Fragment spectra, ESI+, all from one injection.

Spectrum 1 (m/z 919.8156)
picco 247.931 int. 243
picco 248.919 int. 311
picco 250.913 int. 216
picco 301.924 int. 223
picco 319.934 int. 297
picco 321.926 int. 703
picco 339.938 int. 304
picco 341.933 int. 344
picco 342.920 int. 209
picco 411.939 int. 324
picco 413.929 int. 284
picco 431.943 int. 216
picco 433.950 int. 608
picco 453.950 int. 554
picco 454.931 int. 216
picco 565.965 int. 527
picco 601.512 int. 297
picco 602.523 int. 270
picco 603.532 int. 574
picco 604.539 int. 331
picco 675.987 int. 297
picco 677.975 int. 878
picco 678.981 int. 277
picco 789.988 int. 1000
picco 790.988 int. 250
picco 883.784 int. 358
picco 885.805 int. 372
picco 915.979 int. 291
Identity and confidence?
Ion formula probably C61H107O5+. Some main peaks are unassigned, so the spectrum may be mixed. Elutes at 504 s.

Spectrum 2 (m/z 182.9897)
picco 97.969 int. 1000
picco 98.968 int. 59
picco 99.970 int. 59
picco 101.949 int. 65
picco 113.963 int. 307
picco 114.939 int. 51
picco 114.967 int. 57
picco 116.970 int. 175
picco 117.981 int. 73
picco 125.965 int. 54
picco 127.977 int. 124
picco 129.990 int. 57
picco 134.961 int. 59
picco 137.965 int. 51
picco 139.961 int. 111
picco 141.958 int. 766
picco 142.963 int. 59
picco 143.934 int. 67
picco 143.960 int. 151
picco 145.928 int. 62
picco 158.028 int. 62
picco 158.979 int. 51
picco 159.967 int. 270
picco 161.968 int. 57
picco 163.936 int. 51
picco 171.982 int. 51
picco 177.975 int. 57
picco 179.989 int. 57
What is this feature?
Likely inorganic or metal-containing ion. (p = 0.80). Elutes at 597 s.

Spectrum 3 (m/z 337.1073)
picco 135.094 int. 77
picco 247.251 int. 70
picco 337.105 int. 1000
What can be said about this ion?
Ion formula C18H18NaO5+; adduct and structure open. This ion alone may not settle the call. Elutes at 502 s.

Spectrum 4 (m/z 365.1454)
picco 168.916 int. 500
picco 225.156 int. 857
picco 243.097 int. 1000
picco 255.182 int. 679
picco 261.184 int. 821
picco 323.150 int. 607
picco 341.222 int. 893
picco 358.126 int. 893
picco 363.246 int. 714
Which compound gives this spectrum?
Ion formula probably C19H22N2NaO4+. This ion alone may not settle the call. Elutes at 329 s.

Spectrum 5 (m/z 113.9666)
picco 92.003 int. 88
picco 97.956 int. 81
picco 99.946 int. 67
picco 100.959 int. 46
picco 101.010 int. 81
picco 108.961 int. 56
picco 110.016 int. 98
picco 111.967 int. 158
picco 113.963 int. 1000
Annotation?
Likely inorganic or metal-containing ion. A better scan would help confirm this. (p = 0.52). Elutes at 597 s.

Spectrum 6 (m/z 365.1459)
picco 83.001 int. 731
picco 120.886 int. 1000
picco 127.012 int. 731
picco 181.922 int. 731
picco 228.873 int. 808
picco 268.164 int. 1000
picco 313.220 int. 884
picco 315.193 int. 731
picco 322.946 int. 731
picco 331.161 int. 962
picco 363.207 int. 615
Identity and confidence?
Ion formula probably C19H22N2NaO4+. This ion alone may not settle the call. Elutes at 288 s.

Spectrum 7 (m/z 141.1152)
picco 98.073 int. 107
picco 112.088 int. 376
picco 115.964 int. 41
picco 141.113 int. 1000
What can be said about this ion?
[M+H]+ of C6H12N4; best candidate, uncertain: Methenamine, C1N2CN3CN1CN(C2)C3. (p = 0.60). Elutes at 535 s.
Fragment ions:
  141.113 = C6H13N4+ (precursor)
  112.088 = C5H10N3+
Ranked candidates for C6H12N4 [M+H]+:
  Methenamine, C1N2CN3CN1CN(C2)C3: 60%
  1,3,5-triazatricyclo[3.3.1.03,7]nonan-7-amine, NC12CN3CN(CN1C3)C2: 7%
  1,3,5,7-tetrazatricyclo[5.1.1.13,5]decane, C1N2CN1CN1CN(C1)C2: 4%
  none of these: 29%

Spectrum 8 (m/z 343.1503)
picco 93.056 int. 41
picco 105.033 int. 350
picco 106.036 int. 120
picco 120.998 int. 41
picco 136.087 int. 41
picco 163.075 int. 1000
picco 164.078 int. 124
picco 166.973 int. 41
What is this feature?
[M+H]+ of C20H22O5; probably Di(propylene glycol) dibenzoate, CC(COCC(C)OC(=O)c1ccccc1)OC(=O)c1ccccc1 or a near isomer. Likely class: Benzene and substituted derivatives. (p = 0.84). Elutes at 369 s.
Fragment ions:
  163.075 = C10H11O2+
  105.033 = C7H5O+
Ranked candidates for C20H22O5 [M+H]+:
  Di(propylene glycol) dibenzoate, CC(COCC(C)OC(=O)c1ccccc1)OC(=O)c1ccccc1: 30%
  2-(2-benzoyloxypropoxy)propyl benzoate, CC(COC(=O)c1ccccc1)OCC(C)OC(=O)c1ccccc1: 11%
  3-(3-benzoyloxypropoxy)propyl benzoate, O=C(OCCCOCCCOC(=O)c1ccccc1)c1ccccc1: 10%
  2-(1-benzoyloxypropan-2-yloxy)propyl benzoate, CC(COC(=O)c1ccccc1)OC(C)COC(=O)c1ccccc1: 9%
  none of these: 40%

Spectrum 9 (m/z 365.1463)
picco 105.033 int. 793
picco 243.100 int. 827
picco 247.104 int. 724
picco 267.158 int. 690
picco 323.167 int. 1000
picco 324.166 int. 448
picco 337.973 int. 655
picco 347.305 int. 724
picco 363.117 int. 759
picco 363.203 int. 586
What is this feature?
Ion formula probably C19H22N2NaO4+. This ion alone may not settle the call. Elutes at 328 s.

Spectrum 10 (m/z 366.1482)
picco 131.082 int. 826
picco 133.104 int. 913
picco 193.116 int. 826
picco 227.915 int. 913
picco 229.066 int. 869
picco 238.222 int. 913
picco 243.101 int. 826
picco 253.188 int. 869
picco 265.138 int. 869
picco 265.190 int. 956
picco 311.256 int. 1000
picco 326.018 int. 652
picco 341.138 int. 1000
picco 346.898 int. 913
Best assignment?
Ion formula probably C16H25NNaO7+. This ion alone may not settle the call. Elutes at 318 s.

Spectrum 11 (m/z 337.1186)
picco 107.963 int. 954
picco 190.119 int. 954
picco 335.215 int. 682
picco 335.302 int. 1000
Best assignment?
Ion formula probably C16H23ClNaO4+. This ion alone may not settle the call. Elutes at 567 s.

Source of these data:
Organism: Homo sapiens
Mass spectrometer: maXis
Material: skin swab
Project: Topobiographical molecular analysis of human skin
